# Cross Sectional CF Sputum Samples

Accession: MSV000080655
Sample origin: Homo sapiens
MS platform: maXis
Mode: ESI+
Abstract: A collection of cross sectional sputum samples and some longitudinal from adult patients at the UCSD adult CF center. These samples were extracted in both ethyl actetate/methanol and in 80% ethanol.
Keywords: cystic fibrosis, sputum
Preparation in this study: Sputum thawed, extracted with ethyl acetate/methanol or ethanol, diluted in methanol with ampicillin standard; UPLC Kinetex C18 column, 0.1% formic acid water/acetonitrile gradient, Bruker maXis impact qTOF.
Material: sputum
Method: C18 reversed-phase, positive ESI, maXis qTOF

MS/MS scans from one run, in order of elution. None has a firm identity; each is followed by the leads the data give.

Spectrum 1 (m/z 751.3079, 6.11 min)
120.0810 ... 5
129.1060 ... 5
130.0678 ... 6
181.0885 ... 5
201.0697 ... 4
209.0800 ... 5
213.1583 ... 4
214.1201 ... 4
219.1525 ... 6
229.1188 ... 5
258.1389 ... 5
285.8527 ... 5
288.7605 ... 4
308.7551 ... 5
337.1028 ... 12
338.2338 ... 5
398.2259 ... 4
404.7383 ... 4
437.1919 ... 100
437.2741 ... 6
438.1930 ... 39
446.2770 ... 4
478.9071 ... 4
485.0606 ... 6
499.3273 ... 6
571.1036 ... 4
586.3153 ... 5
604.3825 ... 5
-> Fragments with one fitting formula: 120.0810 C8H10N+. Candidate ion formulas, none certain: C40H51N2O8S2+ (score 0.24, explains 85%). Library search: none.

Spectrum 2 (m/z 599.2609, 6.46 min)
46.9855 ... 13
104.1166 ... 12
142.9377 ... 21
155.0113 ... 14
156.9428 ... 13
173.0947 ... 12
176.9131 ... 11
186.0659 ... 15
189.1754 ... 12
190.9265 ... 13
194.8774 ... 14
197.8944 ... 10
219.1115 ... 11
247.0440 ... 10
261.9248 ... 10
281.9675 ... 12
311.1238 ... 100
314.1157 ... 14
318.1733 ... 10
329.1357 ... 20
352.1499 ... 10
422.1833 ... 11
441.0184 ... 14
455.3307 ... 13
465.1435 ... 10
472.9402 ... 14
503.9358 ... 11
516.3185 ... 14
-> Tentative composition C34H40NaO8+. Much of the strong signal is not assigned to this ion.

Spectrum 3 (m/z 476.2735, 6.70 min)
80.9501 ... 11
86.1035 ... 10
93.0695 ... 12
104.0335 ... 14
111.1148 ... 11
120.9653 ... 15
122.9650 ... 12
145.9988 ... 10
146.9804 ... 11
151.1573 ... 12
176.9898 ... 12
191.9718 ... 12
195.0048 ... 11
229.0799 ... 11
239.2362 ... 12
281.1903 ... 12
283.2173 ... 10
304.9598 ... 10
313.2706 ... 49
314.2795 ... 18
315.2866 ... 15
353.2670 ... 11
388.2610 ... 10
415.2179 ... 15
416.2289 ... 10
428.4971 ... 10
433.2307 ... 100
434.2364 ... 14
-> Ion formula C21H44NNaO7P+; adduct and structure open. This scan alone may not settle the call.

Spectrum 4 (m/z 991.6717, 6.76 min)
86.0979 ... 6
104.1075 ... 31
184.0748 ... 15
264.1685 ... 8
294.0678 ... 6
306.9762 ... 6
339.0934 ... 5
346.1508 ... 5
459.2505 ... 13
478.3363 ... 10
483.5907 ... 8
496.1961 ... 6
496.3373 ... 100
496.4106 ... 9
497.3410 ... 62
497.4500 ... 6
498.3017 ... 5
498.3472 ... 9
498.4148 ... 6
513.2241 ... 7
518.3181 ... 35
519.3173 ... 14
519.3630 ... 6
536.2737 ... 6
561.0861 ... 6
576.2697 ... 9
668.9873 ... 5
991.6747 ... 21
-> Ion formula C48H101N2O14P2+; adduct and structure open. This scan alone may not settle the call.
Peaks:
  104.1075 C5H14NO+
  496.4106 C26H59NO5P+
  498.4148 C29H56NO5+
  576.2697 C23H48NO11P2+
  991.6747 C48H101N2O14P2+ precursor

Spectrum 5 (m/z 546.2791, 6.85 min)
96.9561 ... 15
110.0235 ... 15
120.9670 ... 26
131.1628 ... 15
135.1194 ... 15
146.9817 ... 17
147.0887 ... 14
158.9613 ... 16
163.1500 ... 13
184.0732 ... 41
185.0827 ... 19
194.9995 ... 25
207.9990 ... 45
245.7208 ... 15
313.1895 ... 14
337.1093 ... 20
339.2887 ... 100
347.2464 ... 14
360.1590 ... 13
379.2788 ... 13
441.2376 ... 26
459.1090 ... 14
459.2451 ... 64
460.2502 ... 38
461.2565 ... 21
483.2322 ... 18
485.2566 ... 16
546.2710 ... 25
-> Likely the lipid LPS 18:1 (C24H46NO9P, [M+Na]+).
Peaks:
  110.0235 C5H4NO2+
  146.9817 C2H5NaO4P+
  185.0827 C12H11NO+•
  313.1895 C15H31NaO3P+
  360.1590 C16H27NO6P+

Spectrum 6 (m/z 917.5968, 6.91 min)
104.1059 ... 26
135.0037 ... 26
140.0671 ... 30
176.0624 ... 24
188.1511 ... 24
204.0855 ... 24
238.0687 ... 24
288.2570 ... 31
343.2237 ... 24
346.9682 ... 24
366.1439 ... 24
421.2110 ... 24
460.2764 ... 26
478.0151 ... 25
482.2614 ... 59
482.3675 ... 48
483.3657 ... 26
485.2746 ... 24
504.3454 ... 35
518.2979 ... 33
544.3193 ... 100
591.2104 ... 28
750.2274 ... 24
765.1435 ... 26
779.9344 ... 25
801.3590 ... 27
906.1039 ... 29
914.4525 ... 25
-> Fragments with one fitting formula: 104.1059 C5H14NO+. Commonly read as 104.1059 (choline), though other structures fit. No confident formula. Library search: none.

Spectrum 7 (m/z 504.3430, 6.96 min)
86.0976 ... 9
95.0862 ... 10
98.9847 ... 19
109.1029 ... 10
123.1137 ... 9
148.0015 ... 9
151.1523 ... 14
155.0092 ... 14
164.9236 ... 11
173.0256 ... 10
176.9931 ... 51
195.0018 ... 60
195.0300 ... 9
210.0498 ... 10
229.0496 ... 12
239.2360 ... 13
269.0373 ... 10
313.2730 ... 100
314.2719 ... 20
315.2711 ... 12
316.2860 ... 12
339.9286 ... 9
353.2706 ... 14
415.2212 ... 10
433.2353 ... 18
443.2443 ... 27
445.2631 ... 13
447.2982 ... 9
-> Tentative composition C24H52NNaO6P+. This scan alone may not settle the call.
Peaks:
  95.0862 C7H11+
  176.9931 C3H7NaO5P+
  195.0018 C3H9NaO6P+
  210.0498 C4H14NNaO5P+
  239.2360 C16H31O+
  313.2730 C19H37O3+
  316.2860 C18H38NO3+

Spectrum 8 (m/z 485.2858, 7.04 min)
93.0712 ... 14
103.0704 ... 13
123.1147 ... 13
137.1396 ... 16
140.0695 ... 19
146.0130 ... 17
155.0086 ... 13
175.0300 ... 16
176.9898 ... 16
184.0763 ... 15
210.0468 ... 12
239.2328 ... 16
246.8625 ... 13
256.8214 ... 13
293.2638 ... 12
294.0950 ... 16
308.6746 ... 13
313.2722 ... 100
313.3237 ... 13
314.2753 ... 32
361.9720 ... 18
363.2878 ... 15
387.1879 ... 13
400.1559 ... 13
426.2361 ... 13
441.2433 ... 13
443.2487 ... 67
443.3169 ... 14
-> A weak lead: LPG 16:0, C22H45O9P, [M+H]+. Much of the strong signal is not assigned to this ion.

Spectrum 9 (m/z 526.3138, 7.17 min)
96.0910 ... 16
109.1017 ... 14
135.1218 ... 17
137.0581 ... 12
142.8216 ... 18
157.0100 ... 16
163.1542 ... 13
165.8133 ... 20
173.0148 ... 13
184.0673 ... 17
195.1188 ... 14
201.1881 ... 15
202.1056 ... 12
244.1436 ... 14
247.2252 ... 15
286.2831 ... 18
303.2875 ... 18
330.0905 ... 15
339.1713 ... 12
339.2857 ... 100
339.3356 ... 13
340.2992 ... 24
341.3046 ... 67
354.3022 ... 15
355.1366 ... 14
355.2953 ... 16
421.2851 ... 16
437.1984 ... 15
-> Tentative composition C24H49NO9P+. This scan alone may not settle the call.

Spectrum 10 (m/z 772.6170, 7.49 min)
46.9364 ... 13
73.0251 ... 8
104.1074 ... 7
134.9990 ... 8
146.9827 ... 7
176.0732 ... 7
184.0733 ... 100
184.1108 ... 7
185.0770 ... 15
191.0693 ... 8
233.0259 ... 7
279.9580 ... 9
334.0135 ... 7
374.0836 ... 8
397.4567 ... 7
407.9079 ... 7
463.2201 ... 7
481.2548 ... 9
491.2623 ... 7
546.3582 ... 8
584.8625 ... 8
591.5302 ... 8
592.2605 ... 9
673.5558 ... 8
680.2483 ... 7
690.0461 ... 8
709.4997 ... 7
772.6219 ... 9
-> Likely the lipid PC O-36:2 (C44H86NO7P, [M+H]+).
Peaks:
  104.1074 C5H14NO+
  191.0693 C11H11O3+
  546.3582 C28H53NO7P+
  772.6219 C44H87NO7P+ precursor

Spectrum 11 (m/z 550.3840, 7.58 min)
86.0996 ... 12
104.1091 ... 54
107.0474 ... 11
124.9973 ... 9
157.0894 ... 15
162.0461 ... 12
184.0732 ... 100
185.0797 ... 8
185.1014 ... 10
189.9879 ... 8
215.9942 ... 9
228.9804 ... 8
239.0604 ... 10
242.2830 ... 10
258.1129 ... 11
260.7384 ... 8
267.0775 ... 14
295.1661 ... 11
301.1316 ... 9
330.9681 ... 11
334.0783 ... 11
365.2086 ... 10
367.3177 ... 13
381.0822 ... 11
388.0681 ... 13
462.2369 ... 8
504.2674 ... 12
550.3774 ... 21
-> Likely the lipid LPC 20:1 (C28H56NO7P, [M+H]+).
Peaks:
  157.0894 C11H11N+•
  185.0797 C9H13O4+
  242.2830 C16H36N+
  267.0775 C13H16O4P+
  295.1661 C13H28O5P+
  365.2086 C17H34O6P+

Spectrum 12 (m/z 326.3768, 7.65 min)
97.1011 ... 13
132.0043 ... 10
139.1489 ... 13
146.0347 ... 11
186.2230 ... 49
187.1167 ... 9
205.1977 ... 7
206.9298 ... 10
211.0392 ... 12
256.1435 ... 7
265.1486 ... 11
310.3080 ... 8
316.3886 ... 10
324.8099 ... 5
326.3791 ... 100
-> Tentative composition C22H48N+.

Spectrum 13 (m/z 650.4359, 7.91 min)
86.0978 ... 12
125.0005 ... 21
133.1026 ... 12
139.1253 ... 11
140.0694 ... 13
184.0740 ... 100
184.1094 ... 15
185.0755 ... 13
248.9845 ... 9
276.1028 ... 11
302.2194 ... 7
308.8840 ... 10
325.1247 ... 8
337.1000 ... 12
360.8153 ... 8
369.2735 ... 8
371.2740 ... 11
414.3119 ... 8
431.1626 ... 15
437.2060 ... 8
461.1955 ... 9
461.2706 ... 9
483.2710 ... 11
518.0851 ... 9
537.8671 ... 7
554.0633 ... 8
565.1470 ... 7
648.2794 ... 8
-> Tentative composition C33H65NO9P+. Class: Glycerophospholipids.
Peaks:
  125.0005 C2H6O4P+
  140.0694 C7H10NO2+
  184.1094 C6H19NO3P+
  414.3119 C23H45NO3P+
  483.2710 C22H44O9P+

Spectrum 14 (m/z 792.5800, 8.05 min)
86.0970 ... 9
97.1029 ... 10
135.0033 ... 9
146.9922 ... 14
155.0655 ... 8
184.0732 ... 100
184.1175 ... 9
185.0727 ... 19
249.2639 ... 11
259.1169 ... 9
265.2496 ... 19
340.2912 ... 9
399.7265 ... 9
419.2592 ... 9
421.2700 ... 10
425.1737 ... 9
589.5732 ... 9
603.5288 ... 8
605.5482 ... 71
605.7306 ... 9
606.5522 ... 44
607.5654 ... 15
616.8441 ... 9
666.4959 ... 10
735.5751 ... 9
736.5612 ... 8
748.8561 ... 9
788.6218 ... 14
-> Tentative composition C42H83NO10P+. This scan alone may not settle the call.
Peaks:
  86.0970 C5H12N+
  146.9922 C4H3O6+
  259.1169 C12H19O6+
  419.2592 C28H35O3+
  421.2700 C21H42O6P+
  605.5482 C39H73O4+
  607.5654 C39H75O4+
  666.4959 C39H71O6P+•

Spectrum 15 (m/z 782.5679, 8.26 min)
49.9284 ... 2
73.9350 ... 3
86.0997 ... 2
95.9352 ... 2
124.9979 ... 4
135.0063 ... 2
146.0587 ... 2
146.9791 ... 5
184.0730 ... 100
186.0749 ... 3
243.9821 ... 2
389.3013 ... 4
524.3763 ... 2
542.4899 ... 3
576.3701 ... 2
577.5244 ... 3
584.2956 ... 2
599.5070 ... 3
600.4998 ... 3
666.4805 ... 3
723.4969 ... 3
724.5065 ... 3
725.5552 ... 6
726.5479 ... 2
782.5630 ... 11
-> Likely the lipid PC 36:4 (C44H80NO8P, [M+H]+).

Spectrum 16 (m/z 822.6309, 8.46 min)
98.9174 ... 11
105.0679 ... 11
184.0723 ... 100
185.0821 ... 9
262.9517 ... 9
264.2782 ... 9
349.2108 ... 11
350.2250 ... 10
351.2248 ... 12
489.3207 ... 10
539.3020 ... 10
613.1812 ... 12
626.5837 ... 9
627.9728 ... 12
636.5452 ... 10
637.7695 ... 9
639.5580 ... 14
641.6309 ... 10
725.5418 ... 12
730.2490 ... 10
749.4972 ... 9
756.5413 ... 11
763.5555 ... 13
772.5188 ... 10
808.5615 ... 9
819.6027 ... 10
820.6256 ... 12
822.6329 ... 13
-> Tentative composition C48H89NO7P+. This scan alone may not settle the call.

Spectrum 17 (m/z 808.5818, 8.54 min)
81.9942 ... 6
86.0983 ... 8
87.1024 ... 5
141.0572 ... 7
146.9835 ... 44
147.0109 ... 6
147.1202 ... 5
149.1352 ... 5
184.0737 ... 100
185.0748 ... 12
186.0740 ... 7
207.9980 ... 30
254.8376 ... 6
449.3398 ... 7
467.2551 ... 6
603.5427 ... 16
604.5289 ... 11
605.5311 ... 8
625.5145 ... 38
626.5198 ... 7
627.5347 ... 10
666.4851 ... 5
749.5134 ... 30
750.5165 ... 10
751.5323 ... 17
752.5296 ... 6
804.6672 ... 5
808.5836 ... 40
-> C46H83NO8P+; most likely C46H82NO8P as [M+H]+. No structure assigned. Class: Glycerophospholipids.
Peaks:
  146.9835 C4H4O4P+
  449.3398 C24H50O5P+
  467.2551 C25H40O6P+
  604.5289 C38H70NO4+
  627.5347 C41H71O4+
  666.4851 C38H69NO6P+
  749.5134 C43H74O8P+ (C3H9N lost)
  751.5323 C43H76O8P+ (C3H7N lost)
  808.5836 C46H83NO8P+ precursor

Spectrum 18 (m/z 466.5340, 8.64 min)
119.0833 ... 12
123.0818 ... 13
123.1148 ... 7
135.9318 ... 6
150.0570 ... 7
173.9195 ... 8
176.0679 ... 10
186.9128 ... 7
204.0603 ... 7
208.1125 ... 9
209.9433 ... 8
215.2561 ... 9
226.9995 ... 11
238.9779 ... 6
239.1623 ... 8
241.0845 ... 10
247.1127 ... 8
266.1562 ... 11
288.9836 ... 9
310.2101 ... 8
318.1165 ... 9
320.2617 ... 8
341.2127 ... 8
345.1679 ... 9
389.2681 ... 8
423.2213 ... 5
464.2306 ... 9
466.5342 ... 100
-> Tentative composition C32H68N+.

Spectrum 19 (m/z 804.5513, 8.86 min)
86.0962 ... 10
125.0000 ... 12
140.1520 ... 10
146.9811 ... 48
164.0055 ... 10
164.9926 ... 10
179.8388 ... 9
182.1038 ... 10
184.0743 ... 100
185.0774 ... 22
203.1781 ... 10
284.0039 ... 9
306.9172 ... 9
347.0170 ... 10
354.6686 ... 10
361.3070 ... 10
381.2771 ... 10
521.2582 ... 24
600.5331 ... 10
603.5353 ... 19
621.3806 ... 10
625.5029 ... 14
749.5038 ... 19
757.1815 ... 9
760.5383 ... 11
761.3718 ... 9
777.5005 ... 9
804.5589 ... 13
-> Likely the lipid PC 38:7 (C46H78NO8P, [M+H]+).
Peaks:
  86.0962 C5H12N+
  125.0000 C2H6O4P+
  203.1781 C15H23+
  600.5331 C39H70NO3+
  603.5353 C39H71O4+
  749.5038 C42H72NO8P+•
  760.5383 C45H77O7P+•
  804.5589 C46H79NO8P+ precursor
